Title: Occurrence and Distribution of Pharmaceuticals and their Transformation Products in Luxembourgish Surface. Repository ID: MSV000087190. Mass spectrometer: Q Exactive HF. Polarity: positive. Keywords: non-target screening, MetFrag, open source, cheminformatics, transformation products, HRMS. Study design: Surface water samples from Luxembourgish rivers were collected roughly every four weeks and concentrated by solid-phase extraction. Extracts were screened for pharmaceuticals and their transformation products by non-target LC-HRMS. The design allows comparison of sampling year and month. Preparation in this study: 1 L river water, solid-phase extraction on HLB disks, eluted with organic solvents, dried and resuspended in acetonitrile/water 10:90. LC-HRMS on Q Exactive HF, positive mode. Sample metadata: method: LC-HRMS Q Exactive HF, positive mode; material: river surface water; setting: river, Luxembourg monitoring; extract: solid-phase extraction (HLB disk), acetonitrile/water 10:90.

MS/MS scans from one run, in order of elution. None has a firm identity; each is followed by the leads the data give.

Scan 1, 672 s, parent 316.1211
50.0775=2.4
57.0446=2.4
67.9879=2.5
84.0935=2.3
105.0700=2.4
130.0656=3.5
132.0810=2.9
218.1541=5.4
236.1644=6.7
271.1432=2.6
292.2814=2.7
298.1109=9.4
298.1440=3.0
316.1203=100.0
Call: Ranked ion formulas (unconfirmed): C14H22NO5S+ 0.28. Mass differences fit H2O to 298.1109, SO3 to 236.1644. Small ions: 132.0810 C9H10N+, 130.0656 C9H8N+, 105.0700 C8H9+, 57.0446 C2H5N2+.

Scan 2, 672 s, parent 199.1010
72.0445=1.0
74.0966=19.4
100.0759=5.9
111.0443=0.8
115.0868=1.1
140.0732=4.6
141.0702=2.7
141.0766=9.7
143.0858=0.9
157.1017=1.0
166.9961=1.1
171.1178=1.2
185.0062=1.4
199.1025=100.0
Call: Small ions: 157.1017 C12H13+, 141.0702 C11H9+.

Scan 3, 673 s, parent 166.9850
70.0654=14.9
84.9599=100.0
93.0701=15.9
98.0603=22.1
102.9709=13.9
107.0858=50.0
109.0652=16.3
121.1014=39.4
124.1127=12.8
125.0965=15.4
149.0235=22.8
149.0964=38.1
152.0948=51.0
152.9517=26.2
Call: Unassigned.

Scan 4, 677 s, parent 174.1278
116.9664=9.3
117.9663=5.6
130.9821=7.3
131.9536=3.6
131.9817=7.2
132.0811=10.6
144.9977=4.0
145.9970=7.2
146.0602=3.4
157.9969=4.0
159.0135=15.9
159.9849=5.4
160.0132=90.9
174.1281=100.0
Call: Best ion formula, uncertain: C12H16N+. This ion alone may not settle the call.

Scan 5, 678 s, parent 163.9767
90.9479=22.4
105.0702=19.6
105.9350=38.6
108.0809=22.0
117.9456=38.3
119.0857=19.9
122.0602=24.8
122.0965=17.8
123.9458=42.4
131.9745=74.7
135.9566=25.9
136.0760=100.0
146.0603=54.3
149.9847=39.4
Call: Reads as inorganic or metal-containing ion. Estimated probability 0.80.

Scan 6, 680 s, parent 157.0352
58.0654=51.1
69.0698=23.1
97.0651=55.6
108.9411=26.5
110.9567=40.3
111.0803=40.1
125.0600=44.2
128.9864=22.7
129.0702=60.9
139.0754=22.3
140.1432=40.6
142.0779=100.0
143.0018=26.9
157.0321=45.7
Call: No confident match or formula.

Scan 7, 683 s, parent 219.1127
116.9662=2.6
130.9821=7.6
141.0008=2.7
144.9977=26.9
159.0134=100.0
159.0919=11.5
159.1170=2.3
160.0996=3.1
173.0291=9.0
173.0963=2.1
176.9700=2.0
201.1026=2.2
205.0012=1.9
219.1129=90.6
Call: Best ion formula, uncertain: C12H15N2O2+. The call may need more than this one scan. Some main peaks are unassigned, so the spectrum may be mixed.

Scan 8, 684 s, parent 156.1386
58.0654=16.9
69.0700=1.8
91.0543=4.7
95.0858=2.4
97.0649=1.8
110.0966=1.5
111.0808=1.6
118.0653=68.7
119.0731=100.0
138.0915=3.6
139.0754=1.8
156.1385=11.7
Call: Best ion formula, uncertain: C9H18NO+.
